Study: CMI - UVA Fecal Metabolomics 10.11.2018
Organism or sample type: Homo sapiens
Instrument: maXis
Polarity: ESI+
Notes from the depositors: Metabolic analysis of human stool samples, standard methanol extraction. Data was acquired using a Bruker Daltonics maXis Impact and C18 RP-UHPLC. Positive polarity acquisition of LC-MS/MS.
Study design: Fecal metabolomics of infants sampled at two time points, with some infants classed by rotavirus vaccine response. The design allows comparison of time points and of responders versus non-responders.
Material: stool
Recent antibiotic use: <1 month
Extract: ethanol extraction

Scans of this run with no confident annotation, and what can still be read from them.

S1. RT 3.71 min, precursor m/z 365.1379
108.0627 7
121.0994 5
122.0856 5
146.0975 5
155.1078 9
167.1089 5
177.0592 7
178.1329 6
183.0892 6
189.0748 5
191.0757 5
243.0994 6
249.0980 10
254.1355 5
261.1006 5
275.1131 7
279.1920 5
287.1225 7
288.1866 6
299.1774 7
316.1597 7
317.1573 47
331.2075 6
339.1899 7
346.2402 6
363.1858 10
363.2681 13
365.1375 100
Ion formula probably C20H22NaO5+. This scan alone may not settle the call.

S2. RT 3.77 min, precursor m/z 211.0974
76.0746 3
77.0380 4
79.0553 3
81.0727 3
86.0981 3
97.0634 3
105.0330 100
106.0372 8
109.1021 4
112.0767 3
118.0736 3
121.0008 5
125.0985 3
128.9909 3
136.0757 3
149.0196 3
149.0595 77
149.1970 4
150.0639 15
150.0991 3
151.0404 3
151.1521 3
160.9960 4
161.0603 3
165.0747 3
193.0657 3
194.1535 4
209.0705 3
Likely 2-(2-Hydroxyethoxy)ethyl benzoate, O=C(OCCOCCO)c1ccccc1 (C11H14O4, [M+H]+). Likely class: Benzene and substituted derivatives. This scan alone may not settle the call. (p = 0.77).
Peak formulas, by exact mass: 105.0330 C7H5O+ benzoyl | 149.0595 C9H9O2+
Structure candidates for C11H14O4 [M+H]+, most likely first: 77% 2-(2-Hydroxyethoxy)ethyl benzoate, O=C(OCCOCCO)c1ccccc1 | 23% not listed

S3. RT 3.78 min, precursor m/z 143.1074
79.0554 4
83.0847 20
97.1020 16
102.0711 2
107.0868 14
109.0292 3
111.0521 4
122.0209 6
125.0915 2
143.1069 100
C8H15O2+; most likely C8H14O2 as [M+H]+. No structure assigned.

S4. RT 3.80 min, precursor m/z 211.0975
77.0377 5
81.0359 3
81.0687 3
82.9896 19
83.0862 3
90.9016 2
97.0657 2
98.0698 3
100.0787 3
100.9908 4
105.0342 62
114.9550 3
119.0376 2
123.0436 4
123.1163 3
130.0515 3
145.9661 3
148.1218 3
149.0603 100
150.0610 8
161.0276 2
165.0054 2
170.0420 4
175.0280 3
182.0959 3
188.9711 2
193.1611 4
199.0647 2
[M+H]+ of C11H14O4; best candidate, uncertain: 2-(2-Hydroxyethoxy)ethyl benzoate, O=C(OCCOCCO)c1ccccc1. Likely class: Benzene and substituted derivatives. This scan alone may not settle the call. (p = 0.51).
Peak formulas, by exact mass: 105.0342 C7H5O+ | 123.0436 C7H7O2+ | 149.0603 C9H9O2+
Structure candidates for C11H14O4 [M+H]+, most likely first: 51% 2-(2-Hydroxyethoxy)ethyl benzoate, O=C(OCCOCCO)c1ccccc1 | 49% not listed

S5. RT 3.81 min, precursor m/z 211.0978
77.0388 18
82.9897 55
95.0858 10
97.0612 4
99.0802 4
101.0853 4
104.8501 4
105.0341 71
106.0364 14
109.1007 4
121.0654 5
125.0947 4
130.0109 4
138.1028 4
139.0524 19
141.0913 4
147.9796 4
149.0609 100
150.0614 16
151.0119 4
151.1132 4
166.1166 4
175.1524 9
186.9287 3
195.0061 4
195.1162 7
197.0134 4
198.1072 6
C11H15O4+; most likely C11H14O4 as [M+H]+. No structure assigned. Likely class: Benzene and substituted derivatives. (p = 0.79).
Peak formulas, by exact mass: 77.0388 C6H5+ | 95.0858 C7H11+ | 99.0802 C6H11O+ | 105.0341 C7H5O+ | 121.0654 C8H9O+ | 149.0609 C9H9O2+
Structure candidates for C11H14O4 [M+H]+, most likely first: 39% 2-(2-Hydroxyethoxy)ethyl benzoate, O=C(OCCOCCO)c1ccccc1 | 14% 2-(methoxymethoxy)ethyl benzoate, COCOCCOC(=O)c1ccccc1 | 47% not listed

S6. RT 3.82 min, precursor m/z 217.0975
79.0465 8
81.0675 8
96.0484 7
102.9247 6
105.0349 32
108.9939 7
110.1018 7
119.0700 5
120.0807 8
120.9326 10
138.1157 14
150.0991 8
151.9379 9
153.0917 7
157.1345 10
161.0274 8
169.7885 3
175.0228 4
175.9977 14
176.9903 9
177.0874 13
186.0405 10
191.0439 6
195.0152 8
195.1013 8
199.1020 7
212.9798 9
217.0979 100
Ion formula probably C12H13N2O2+. This scan alone may not settle the call.

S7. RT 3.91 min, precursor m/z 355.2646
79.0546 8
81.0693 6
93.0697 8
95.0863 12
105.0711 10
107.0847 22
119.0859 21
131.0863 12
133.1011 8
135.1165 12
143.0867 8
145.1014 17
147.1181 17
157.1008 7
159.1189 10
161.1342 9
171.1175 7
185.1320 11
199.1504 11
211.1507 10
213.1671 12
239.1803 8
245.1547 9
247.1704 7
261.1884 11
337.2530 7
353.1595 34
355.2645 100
C24H35O2+; most likely C24H38O4 as [M+H-2H2O]+. No structure assigned. Likely class: Steroids and steroid derivatives. (p = 0.76).
Peak formulas, by exact mass: 79.0546 C6H7+ | 81.0693 C6H9+ | 93.0697 C7H9+ | 95.0863 C7H11+ | 105.0711 C8H9+ | 119.0859 C9H11+ | 131.0863 C10H11+ | 133.1011 C10H13+ | 135.1165 C10H15+ | 143.0867 C11H11+ | 145.1014 C11H13+ | 147.1181 C11H15+ | 171.1175 C13H15+ | 239.1803 C18H23+ | 245.1547 C16H21O2+ | 247.1704 C16H23O2+ | 337.2530 C24H33O+ | 355.2645 C24H35O2+ precursor
Structure candidates for C24H38O4 [M+H-2H2O]+, most likely first: 16% Apocholic acid, CC(CCC(=O)O)C1CCC2=C3CCC4CC(O)CCC4(C)C3CC(O)C21C | 10% CC(CCC(=O)O)C1CCC2C3C(O)CC4CCC=CC4(C)C3CC(O)C12C | 74% not listed

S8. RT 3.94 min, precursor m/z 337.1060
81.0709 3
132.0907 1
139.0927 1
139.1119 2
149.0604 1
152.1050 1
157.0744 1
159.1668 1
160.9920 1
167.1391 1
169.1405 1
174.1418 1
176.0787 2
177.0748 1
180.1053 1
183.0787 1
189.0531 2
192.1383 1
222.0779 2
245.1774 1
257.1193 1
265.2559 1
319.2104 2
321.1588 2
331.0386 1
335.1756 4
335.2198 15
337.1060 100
Ion formula probably C18H18NaO5+. Another ion of the same compound would help confirm this.

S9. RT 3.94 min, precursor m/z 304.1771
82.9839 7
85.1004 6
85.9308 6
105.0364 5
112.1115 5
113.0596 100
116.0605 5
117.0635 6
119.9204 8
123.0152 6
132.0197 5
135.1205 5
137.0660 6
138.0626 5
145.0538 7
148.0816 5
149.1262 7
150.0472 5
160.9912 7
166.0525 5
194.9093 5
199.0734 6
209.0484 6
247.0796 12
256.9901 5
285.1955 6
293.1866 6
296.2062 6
Ion formula probably C14H26NO6+. Likely class: Carboxylic acids and derivatives. (p = 0.56).
Peak formulas, by exact mass: 113.0596 C6H9O2+
Structure candidates for C14H22O6 [M+NH4]+, most likely first: 39% C=C(C)C(=O)OCCOCCOCCOC(=O)C(=C)C | 61% not listed

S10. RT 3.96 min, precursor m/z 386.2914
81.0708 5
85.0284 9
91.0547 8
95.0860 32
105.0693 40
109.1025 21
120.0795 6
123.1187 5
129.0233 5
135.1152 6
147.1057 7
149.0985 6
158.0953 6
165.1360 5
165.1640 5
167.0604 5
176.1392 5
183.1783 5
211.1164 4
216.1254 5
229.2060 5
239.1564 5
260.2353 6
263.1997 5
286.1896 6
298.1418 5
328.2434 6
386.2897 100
Ion formula probably C21H40NO5+. (p = 0.84).
Peak formulas, by exact mass: 81.0708 C6H9+ | 85.0284 C4H5O2+ | 91.0547 C7H7+ | 95.0860 C7H11+ | 105.0693 C8H9+ | 109.1025 C8H13+ | 147.1057 C10H13N+• | 165.1640 C12H21+ | 386.2897 C21H40NO5+ precursor
Structure candidates for C21H36O5 [M+NH4]+, most likely first: 30% Carboprost, CCCCCC(C)(O)C=CC1C(O)CC(O)C1CC=CCCCC(=O)O | 70% not listed

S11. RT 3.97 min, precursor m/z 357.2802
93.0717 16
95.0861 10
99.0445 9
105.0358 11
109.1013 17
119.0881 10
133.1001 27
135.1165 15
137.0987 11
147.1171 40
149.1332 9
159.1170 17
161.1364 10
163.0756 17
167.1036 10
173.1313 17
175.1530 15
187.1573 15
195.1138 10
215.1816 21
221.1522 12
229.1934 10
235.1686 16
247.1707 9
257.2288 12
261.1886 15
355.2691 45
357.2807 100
The ion is C24H37O2+.

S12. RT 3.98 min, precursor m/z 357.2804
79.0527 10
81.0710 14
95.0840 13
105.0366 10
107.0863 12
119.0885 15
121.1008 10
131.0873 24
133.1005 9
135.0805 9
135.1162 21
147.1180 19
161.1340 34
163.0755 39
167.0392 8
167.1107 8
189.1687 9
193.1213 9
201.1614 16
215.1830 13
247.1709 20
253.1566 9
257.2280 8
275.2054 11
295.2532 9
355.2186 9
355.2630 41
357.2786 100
Fragments with one fitting formula: 147.1180 C11H15+, 121.1008 C9H13+, 107.0863 C8H11+, 81.0710 C6H9+. Formula: undetermined. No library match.

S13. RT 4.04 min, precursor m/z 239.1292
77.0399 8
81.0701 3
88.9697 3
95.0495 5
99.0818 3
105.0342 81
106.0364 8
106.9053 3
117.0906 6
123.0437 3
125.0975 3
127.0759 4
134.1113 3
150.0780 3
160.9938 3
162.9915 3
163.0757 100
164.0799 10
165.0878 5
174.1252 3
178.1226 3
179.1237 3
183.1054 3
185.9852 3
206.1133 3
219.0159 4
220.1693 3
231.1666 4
C13H19O4+; most likely C13H18O4 as [M+H]+. No structure assigned. Likely class: Benzene and substituted derivatives. This scan alone may not settle the call. (p = 0.93).
Peak formulas, by exact mass: 95.0495 C6H7O+ | 105.0342 C7H5O+ | 117.0906 C6H13O2+ | 127.0759 C7H11O2+ | 163.0757 C10H11O2+
Structure candidates for C13H18O4 [M+H]+, most likely first: 17% 1-(2-hydroxypropoxy)propan-2-yl benzoate, CC(O)COCC(C)OC(=O)c1ccccc1 | 8% 1-(1-hydroxypropan-2-yloxy)propan-2-yl benzoate, CC(CO)OCC(C)OC(=O)c1ccccc1 | 8% 2-(2-hydroxypropoxy)propyl benzoate, CC(O)COC(C)COC(=O)c1ccccc1 | 5% 3-(3-hydroxypropoxy)propyl benzoate, O=C(OCCCOCCCO)c1ccccc1 | 4% 2-(1-hydroxypropan-2-yloxy)propyl benzoate, CC(CO)OC(C)COC(=O)c1ccccc1 | 58% not listed

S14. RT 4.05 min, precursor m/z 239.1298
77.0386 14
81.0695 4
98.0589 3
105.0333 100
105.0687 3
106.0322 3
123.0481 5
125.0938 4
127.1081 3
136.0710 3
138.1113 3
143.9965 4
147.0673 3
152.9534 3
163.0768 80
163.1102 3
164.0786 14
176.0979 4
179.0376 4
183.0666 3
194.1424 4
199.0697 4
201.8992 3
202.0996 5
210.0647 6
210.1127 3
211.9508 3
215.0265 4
C13H19O4+; most likely C13H18O4 as [M+H]+. No structure assigned. Likely class: Benzene and substituted derivatives. This scan alone may not settle the call. (p = 0.87).
Peak formulas, by exact mass: 77.0386 C6H5+ | 105.0333 C7H5O+ | 163.0768 C10H11O2+
Structure candidates for C13H18O4 [M+H]+, most likely first: 16% 1-(2-hydroxypropoxy)propan-2-yl benzoate, CC(O)COCC(C)OC(=O)c1ccccc1 | 7% 1-(1-hydroxypropan-2-yloxy)propan-2-yl benzoate, CC(CO)OCC(C)OC(=O)c1ccccc1 | 7% 2-(2-hydroxypropoxy)propyl benzoate, CC(O)COC(C)COC(=O)c1ccccc1 | 5% 3-(3-hydroxypropoxy)propyl benzoate, O=C(OCCCOCCCO)c1ccccc1 | 4% 2-(1-hydroxypropan-2-yloxy)propyl benzoate, CC(CO)OC(C)COC(=O)c1ccccc1 | 61% not listed

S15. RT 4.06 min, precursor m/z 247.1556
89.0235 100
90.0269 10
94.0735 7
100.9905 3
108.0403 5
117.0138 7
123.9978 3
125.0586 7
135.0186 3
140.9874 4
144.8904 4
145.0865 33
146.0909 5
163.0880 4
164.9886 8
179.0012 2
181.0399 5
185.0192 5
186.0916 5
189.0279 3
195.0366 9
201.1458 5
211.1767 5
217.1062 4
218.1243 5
Ion formula probably C12H23O5+. (p = 0.79).
Peak formulas, by exact mass: 89.0235 C3H5O3+ | 145.0865 C7H13O3+
Structure candidates for C12H22O5 [M+H]+, most likely first: 11% butyl 2-(2-butoxy-2-oxoethoxy)acetate, CCCCOC(=O)COCC(=O)OCCCC | 9% dibutyl (s)-malate, CCCCOC(=O)CC(O)C(=O)OCCCC | 80% not listed
